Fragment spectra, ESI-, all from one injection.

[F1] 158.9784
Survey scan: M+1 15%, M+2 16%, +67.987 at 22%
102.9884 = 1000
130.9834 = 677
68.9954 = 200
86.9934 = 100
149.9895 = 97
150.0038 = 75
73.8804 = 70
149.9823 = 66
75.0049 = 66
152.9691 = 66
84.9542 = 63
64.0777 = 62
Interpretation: Probably not a sample metabolite as such: magnesium adduct ion, MgC3H3O6-. (p = 0.86). RT = 10.9 min CE 35.

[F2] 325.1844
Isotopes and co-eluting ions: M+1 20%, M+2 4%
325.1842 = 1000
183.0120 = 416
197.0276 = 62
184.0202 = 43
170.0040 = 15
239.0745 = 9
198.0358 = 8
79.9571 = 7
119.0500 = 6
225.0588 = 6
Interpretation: [M-H]- of C18H30O3S; a weak lead is 4-dodecan-6-ylbenzenesulfonic acid, CCCCCCC(CCCCC)c1ccc(S(=O)(=O)O)cc1 or something close to it. Likely class: Benzene and substituted derivatives. (p = 0.52). RT = 10.9 min CE 35.
Peaks: m/z 183.0120 C8H7O3S-; m/z 184.0202 C8H8O3S-•; m/z 197.0276 C9H9O3S-; m/z 325.1842 precursor
Chance of each structure for C18H30O3S [M-H]-: 0.30 4-dodecan-3-ylbenzenesulfonic acid, CCCCCCCCCC(CC)c1ccc(S(=O)(=O)O)cc1; 0.09 4-dodecan-2-ylbenzenesulfonic acid, CCCCCCCCCCC(C)c1ccc(S(=O)(=O)O)cc1; 0.03 4-dodecan-6-ylbenzenesulfonic acid, CCCCCCC(CCCCC)c1ccc(S(=O)(=O)O)cc1; 0.03 4-(4,6,8-trimethylnonan-3-yl)benzenesulfonic acid, CCC(c1ccc(S(=O)(=O)O)cc1)C(C)CC(C)CC(C)C; 0.55 none of these

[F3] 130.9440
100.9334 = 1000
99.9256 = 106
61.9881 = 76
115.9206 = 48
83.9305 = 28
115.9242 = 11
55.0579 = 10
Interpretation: Reads as inorganic or metal-containing ion. (p = 0.80). RT = 10.8 min CE 35.

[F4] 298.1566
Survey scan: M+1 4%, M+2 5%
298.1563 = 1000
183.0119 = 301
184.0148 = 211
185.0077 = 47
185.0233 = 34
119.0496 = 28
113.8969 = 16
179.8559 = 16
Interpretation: Ion C16H25O3S-, likely [M-H]- of C16H26O3S; structure open. What was isolated is the M+1 isotope of that ion. (p = 0.93). RT = 10.9 min CE 35.

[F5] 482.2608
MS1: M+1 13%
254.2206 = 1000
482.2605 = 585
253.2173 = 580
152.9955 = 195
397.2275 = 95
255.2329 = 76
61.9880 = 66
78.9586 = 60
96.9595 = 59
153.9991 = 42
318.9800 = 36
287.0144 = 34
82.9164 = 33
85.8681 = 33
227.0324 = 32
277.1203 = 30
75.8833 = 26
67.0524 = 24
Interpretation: Ion formula C22H42O9P-; adduct and structure open. What was isolated is the M+1 isotope of that ion. RT = 10.8 min CE 35.

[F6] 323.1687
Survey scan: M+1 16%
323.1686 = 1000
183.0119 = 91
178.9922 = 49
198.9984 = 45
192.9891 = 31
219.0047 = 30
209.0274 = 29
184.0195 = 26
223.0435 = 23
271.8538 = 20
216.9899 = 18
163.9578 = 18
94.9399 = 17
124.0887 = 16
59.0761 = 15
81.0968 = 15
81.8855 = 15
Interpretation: Ion formula probably C18H27O3S-. This scan alone may not settle the call. RT = 10.9 min CE 35.

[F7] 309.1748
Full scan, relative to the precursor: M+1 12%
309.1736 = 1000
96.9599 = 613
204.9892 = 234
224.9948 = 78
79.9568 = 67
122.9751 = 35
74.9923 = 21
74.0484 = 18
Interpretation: [M-H]- of C14H30O5S; probably C12-ae1s (tentative), CCCCCCCCCCCCOCCOS(=O)(=O)O or a near isomer. (p = 0.78). RT = 10.8 min CE 35.
Peaks: m/z 96.9599 HO4S-; m/z 122.9751 C2H3O4S-; m/z 309.1736 precursor
Chance of each structure for C14H30O5S [M-H]-: 0.78 C12-ae1s (tentative), CCCCCCCCCCCCOCCOS(=O)(=O)O; 0.22 none of these

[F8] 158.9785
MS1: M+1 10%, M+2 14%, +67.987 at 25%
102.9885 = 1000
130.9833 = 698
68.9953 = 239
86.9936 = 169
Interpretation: Probably not a sample metabolite as such: magnesium adduct ion, MgC3H3O6-. (p = 0.86). RT = 10.8 min CE 35.

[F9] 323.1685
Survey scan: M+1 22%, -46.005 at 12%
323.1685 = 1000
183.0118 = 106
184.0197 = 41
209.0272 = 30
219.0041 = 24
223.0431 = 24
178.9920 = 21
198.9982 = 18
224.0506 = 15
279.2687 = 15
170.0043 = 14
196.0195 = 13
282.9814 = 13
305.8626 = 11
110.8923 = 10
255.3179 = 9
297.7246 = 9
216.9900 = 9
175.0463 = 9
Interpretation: Ion formula probably C18H27O3S-. (p = 0.90). RT = 10.8 min CE 35.
Peaks: m/z 170.0043 C7H6O3S-•; m/z 183.0118 C8H7O3S-; m/z 184.0197 C8H8O3S-•; m/z 196.0195 C9H8O3S-•; m/z 209.0272 C10H9O3S-; m/z 223.0431 C11H11O3S-; m/z 224.0506 C11H12O3S-•; m/z 323.1685 precursor

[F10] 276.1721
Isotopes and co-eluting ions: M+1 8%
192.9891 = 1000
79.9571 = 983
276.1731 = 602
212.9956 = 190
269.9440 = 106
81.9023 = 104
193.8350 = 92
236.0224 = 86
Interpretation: Ion formula C14H27O3S-; adduct and structure open. What was isolated is the M+1 isotope of that ion. RT = 10.8 min CE 35.

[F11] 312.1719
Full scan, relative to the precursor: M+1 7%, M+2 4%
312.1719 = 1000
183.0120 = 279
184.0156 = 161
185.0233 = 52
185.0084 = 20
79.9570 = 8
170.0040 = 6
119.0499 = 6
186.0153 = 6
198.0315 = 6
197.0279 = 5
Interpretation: Ion C17H27O3S-, likely [M-H]- of C17H28O3S; structure open. What was isolated is the M+1 isotope of that ion. (p = 0.93). RT = 10.8 min CE 35.

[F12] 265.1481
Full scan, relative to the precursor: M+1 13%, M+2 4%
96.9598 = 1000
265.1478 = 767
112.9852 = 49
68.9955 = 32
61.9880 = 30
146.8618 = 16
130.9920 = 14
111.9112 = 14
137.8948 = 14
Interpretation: Ion C12H25O4S-, likely [M-H]- of C12H26O4S; structure open. This scan alone may not settle the call. (p = 0.80). RT = 10.9 min CE 35.
Peaks: m/z 96.9598 HO4S-; m/z 265.1478 precursor
Chance of each structure for C12H26O4S [M-H]-: 0.24 Dodecyl sulfate, CCCCCCCCCCCCOS(=O)(=O)O; 0.76 none of these

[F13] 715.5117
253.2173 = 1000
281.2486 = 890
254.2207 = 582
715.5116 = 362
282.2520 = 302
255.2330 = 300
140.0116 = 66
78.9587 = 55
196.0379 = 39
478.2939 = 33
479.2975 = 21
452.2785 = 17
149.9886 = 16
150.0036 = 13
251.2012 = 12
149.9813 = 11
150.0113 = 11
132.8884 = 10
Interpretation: [M-H]- of PE 34:2, C39H74NO8P. What was isolated is the M+1 isotope of that ion. (p = 0.91). RT = 10.9 min CE 35.

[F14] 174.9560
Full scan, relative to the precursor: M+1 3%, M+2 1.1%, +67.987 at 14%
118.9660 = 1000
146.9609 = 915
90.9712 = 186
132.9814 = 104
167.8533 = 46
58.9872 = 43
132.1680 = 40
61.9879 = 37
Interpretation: Probably not a sample metabolite as such: calcium adduct ion, CaC3H3O6-. (p = 0.89). RT = 10.8 min CE 35.

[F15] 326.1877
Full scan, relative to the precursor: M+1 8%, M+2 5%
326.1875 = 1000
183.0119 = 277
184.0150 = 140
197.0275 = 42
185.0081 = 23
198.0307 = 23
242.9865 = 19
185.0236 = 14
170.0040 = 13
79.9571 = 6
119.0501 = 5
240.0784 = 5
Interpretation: [M-H]- of C18H30O3S; a weak lead is 4-dodecan-6-ylbenzenesulfonic acid, CCCCCCC(CCCCC)c1ccc(S(=O)(=O)O)cc1 or something close to it. What was isolated is the M+1 isotope of that ion. (p = 0.51). RT = 10.9 min CE 35.

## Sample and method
Sample origin: Vibrio cholerae
Instrument: Thermo Fusion Orbitrap
Study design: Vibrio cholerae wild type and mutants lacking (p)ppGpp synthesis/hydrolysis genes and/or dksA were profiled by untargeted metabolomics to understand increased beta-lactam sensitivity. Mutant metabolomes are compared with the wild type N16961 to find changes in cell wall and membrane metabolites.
Method: rp neg
Genotype: wild type
Strain: N16961 background
Material: bacterial cells
This injection: sample source: Bacterial origin
Study: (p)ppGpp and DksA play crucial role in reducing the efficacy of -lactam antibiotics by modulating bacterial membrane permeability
